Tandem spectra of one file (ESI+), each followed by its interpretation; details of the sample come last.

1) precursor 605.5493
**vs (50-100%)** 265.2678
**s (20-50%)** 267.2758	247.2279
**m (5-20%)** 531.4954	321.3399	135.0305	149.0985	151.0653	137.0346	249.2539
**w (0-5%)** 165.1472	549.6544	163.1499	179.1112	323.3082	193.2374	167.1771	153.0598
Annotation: Composition C39H73O4+; not identified further. A better scan would help confirm this. Some main peaks are unassigned, so the spectrum may be mixed. Retention 1116 s.

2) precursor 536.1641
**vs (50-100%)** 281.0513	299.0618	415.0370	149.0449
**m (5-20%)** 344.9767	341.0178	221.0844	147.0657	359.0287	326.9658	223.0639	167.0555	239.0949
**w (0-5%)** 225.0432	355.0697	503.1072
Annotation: Small ions: 149.0449 C5H9O5+, 147.0657 C6H11O4+. Retention 1113 s.

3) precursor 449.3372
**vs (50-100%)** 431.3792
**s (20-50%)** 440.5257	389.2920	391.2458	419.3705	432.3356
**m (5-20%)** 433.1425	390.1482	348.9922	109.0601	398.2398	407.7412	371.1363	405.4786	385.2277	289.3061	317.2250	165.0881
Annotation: Ion formula probably C26H45N2O4+. A better scan would help confirm this. Some main peaks are unassigned, so the spectrum may be mixed. Retention 999 s.

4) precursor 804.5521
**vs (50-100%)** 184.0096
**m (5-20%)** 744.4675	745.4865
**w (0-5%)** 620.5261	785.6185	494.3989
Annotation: Ion formula probably C46H79NO8P+. Retention 1001 s.

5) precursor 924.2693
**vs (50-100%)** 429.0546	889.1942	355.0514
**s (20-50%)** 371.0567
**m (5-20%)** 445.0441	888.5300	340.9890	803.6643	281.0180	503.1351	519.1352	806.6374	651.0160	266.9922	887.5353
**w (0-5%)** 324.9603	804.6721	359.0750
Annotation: Reads as siloxane background ion. A better scan would help confirm this. Estimated probability 0.93. Retention 1050 s.

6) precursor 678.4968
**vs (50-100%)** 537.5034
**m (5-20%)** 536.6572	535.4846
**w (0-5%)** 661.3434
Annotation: Reads as inorganic or metal-containing ion. A better scan would help confirm this. Estimated probability 0.76. Retention 1090 s.

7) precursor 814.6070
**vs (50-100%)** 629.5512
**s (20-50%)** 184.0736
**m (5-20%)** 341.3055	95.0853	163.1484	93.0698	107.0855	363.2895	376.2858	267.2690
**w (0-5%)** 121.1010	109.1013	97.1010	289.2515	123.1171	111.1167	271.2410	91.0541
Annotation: Small ions: 163.1484 C12H19+, 107.0855 C8H11+, 95.0853 C7H11+, 93.0698 C7H9+. Retention 1081 s.

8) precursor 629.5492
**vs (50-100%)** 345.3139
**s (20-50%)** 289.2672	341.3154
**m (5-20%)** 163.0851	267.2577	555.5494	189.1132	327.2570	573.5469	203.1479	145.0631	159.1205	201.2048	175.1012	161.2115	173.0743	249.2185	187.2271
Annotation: Ion formula probably C41H73O4+. Retention 1064 s.

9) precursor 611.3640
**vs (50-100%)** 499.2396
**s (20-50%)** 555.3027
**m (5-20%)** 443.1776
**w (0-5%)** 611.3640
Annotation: Ion formula probably C40H52O3P+. Estimated probability 0.66. Retention 991 s.
Peak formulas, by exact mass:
611.3640 = C40H52O3P+ (precursor)
555.3027 = C36H44O3P+
499.2396 = C32H36O3P+
443.1776 = C28H28O3P+
Chance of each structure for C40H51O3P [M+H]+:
CC(C)(C)c1ccc(OP(Oc2ccc(-c3ccccc3)cc2)Oc2ccc(C(C)(C)C)cc2C(C)(C)C)c(C(C)(C)C)c1 (in silico) 10%
not listed 90%

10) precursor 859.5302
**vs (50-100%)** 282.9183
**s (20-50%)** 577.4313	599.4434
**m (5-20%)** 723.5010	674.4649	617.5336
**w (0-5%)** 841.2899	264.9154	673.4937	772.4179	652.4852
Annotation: Ion formula probably C43H81NaO13P+. A better scan would help confirm this. Some main peaks are unassigned, so the spectrum may be mixed. Retention 1005 s.

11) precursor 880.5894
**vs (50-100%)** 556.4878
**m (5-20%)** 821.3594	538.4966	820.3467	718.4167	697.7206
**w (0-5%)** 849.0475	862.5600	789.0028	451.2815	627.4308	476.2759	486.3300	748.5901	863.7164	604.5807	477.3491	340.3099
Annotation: Ion formula probably C45H87NO13P+. Retention 1033 s.

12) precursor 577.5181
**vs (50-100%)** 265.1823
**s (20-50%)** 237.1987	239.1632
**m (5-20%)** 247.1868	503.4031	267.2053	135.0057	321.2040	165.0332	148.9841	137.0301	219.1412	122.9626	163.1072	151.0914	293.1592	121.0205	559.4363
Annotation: Composition C37H69O4+; not identified further. A better scan would help confirm this. Retention 1007 s.

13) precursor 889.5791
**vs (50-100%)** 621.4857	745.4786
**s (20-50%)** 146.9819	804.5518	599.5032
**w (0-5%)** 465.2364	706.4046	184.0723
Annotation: Likely the lipid PI 38:3 (C47H85O13P, [M+H]+). A better scan would help confirm this. Estimated probability 0.74. Retention 1072 s.
Peak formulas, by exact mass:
804.5518 = C43H81O11P+•
621.4857 = C34H70O7P+
599.5032 = C39H67O4+

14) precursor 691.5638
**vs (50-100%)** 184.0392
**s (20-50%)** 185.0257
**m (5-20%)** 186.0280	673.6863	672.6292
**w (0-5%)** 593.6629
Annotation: Reads as inorganic or metal-containing ion. A better scan would help confirm this. Estimated probability 0.76. Retention 1033 s.

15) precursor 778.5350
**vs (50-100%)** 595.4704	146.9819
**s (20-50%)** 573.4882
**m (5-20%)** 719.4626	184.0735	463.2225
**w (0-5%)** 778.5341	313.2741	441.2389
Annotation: Ion formula probably C42H78NNaO8P+. Likely class: Glycerophospholipids. Estimated probability 0.51. Retention 1082 s.
Peak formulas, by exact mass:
778.5341 = C42H78NNaO8P+ (precursor)
719.4626 = C39H69NaO8P+
573.4882 = C37H65O4+
463.2225 = C23H37NaO6P+
313.2741 = C19H37O3+
146.9819 = C2H5NaO4P+

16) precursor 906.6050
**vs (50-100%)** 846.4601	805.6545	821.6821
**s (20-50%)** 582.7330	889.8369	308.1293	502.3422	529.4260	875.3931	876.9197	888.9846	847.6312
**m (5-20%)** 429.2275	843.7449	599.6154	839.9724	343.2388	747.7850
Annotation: Ion formula probably C47H89NO13P+. This ion alone may not settle the call. Some main peaks are unassigned, so the spectrum may be mixed. Retention 1067 s.

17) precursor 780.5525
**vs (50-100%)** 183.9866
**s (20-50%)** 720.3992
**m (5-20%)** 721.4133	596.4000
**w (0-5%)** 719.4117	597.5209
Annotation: Ion formula probably C44H79NO8P+. A better scan would help confirm this. Retention 1035 s.

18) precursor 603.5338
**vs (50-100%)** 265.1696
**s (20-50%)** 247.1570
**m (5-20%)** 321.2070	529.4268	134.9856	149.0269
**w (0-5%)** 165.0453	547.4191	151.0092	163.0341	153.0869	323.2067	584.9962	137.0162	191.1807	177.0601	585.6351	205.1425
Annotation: Composition C39H71O4+; not identified further. A better scan would help confirm this. Some main peaks are unassigned, so the spectrum may be mixed. Retention 1011 s.

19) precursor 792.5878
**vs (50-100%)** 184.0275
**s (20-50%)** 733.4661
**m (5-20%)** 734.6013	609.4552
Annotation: Ion formula probably C46H83NO7P+. A better scan would help confirm this. Estimated probability 0.84. Retention 1119 s.
Peak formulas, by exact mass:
184.0275 = C8H9O3P+•

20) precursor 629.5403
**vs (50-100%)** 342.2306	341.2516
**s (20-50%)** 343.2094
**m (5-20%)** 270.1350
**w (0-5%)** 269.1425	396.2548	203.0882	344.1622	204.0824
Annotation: Ion formula probably C41H71O4+. What was isolated is the M+2 isotope of that ion. Retention 1018 s.

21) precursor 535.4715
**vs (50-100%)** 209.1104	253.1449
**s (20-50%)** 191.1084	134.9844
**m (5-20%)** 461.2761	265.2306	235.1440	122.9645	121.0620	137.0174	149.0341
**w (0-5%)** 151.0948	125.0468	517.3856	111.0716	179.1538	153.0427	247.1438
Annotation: Composition C34H63O4+; not identified further. A better scan would help confirm this. Some main peaks are unassigned, so the spectrum may be mixed. Retention 1087 s.

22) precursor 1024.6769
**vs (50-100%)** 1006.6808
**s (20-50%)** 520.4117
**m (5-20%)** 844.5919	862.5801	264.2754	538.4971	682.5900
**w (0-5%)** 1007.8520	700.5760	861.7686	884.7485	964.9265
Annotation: Ion formula probably C52H98NO18+. A better scan would help confirm this. Retention 1070 s.

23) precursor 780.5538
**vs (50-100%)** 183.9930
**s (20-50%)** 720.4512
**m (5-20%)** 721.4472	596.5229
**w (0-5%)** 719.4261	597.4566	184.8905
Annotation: Ion formula probably C44H79NO8P+. Estimated probability 0.85. Retention 1065 s.
Peak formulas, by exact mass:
183.9930 = C7H5O4P+•

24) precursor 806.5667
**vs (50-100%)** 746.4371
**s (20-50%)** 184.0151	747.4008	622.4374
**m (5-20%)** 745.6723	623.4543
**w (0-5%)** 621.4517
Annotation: Ion formula probably C46H81NO8P+. A better scan would help confirm this. Some main peaks are unassigned, so the spectrum may be mixed. Retention 1064 s.

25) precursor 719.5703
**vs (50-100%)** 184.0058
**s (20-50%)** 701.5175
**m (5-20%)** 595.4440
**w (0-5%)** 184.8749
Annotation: Ion formula probably C39H80N2O7P+. A better scan would help confirm this. Retention 1056 s.

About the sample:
Source: Homo sapiens
Mass spectrometer: LTQ Velos ETD
Sample: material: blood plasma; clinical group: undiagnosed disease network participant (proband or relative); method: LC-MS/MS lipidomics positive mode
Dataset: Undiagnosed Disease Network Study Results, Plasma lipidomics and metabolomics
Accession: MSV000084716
